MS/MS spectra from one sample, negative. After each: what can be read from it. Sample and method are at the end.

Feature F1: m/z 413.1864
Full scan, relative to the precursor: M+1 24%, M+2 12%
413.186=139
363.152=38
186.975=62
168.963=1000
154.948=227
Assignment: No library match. Candidate ion formulas, none certain: C17H33O9S- (39% of fragment height). Elutes at 924 s. Collision energy 40.

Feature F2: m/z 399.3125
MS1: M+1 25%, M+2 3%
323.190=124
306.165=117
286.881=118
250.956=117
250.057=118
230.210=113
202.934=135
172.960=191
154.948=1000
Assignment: Ion formula probably C23H43O5-. Some main peaks are unassigned, so the spectrum may be mixed. Elutes at 924 s. Collision energy 40.

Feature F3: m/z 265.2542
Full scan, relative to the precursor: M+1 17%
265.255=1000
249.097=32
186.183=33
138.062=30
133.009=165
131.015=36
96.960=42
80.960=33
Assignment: Ion formula probably C18H33O-. This ion alone may not settle the call. Elutes at 924 s. Collision energy 40.

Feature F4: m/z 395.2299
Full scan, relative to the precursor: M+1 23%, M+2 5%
395.232=182 (C18H35O9- precursor)
363.151=33
335.207=65
303.180=43
151.007=39
149.010=40 (C4H5O6-)
59.014=1000 (C2H3O2-)
Assignment: Ion formula probably C18H35O9-. This ion alone may not settle the call. Elutes at 926 s. Collision energy 40.

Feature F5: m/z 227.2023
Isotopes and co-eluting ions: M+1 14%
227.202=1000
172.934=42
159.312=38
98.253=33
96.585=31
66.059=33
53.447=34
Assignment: Ion formula probably C14H27O2-. This scan alone may not settle the call. Elutes at 926 s. Collision energy 40.

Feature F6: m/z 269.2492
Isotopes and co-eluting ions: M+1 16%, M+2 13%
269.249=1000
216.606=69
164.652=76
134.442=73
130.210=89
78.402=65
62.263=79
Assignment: Ion formula probably C17H33O2-. This scan alone may not settle the call. Elutes at 926 s. Collision energy 40.

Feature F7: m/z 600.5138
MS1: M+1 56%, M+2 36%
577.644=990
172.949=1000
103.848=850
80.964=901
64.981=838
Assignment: Reads as inorganic or metal-containing ion. Elutes at 927 s. Collision energy 40.

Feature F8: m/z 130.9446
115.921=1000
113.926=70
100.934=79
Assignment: Reads as inorganic or metal-containing ion. Elutes at 927 s. Collision energy 40.

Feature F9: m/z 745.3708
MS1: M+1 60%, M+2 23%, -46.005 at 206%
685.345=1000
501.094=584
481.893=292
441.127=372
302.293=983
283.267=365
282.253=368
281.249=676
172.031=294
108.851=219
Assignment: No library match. Formula: undetermined. Elutes at 927 s. Collision energy 40.

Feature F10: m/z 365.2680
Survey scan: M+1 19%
365.268=371 (C20H38NaO4- precursor)
283.265=1000 (C18H35O2-)
59.014=187 (C2H3O2-)
Assignment: Ion formula probably C20H38NaO4-. This ion alone may not settle the call. Elutes at 929 s. Collision energy 40.

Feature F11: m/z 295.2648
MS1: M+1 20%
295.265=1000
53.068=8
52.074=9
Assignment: Ion formula probably C19H35O2-. This scan alone may not settle the call. Elutes at 930 s. Collision energy 40.

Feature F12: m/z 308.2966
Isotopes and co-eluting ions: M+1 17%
308.297=1000 (C20H38NO- precursor)
302.310=24
302.276=18
148.887=12
77.073=14
67.088=12
58.030=82 (C2H4NO-)
Assignment: Ion formula probably C20H38NO-. This scan alone may not settle the call. Elutes at 930 s. Collision energy 40.

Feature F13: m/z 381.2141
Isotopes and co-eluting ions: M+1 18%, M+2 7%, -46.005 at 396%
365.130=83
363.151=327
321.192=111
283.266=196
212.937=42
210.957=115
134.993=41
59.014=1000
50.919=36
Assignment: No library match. Formula: undetermined. Mass differences fit C2H4O2 to 321.192. Elutes at 931 s. Collision energy 40.

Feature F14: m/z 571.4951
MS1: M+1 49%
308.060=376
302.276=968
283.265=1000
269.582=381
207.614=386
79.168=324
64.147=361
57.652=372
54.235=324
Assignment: Ion formula probably C34H67O6-. Some main peaks are unassigned, so the spectrum may be mixed. Elutes at 931 s. Collision energy 40.

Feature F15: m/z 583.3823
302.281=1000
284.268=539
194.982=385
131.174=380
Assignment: Ion formula C28H57NO9P-; adduct and structure open. What was isolated is the M+1 isotope of that ion. Elutes at 932 s. Collision energy 40.

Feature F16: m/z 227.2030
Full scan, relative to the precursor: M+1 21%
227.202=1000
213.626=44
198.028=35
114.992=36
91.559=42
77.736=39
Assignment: Ion formula probably C14H27O2-. This scan alone may not settle the call. Elutes at 932 s. Collision energy 40.

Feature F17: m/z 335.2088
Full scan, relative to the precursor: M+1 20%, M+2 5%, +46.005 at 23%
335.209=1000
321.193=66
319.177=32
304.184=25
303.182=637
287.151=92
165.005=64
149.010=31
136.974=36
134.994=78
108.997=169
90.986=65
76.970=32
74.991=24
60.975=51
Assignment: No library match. Candidate ion formulas, none certain: C16H31O7- (57% of fragment height). If right, neutral C16H32O7, [M-H]-. Assuming C16H31O7-: main product ions: 321.193 C15H29O7-, 319.177 C15H27O7-, 303.182 C15H27O6-, 287.151 C14H23O6-, 165.005 C4H5O7-, 149.010 C4H5O6-, 136.974 C2HO7-, 134.994 C3H3O6-. Mass differences fit CH4O to 303.182. Elutes at 933 s. Collision energy 40.

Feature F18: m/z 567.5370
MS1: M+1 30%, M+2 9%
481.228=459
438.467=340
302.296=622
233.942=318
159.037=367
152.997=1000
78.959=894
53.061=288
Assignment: Ion formula C36H71O4-; adduct and structure open. This scan alone may not settle the call. Some main peaks are unassigned, so the spectrum may be mixed. Elutes at 933 s. Collision energy 40.

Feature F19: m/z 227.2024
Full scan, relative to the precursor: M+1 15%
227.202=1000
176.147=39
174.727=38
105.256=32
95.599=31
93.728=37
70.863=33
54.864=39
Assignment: Ion formula C14H27O2-; adduct and structure open. This scan alone may not settle the call. Elutes at 935 s. Collision energy 40.

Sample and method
MS platform: Thermo Q Exactive HF hybrid Orbitrap
Run details: run type: pooled QC; chromatography: Reversed phase; Thermo Hypersil GOLD aQ (100 x 2.1mm,1.9um); material: Brain cortex
Project: Metabolic analysis of Anterior Cingulate Cortex in two Autism Spectrum Disorder mouse models
Accession: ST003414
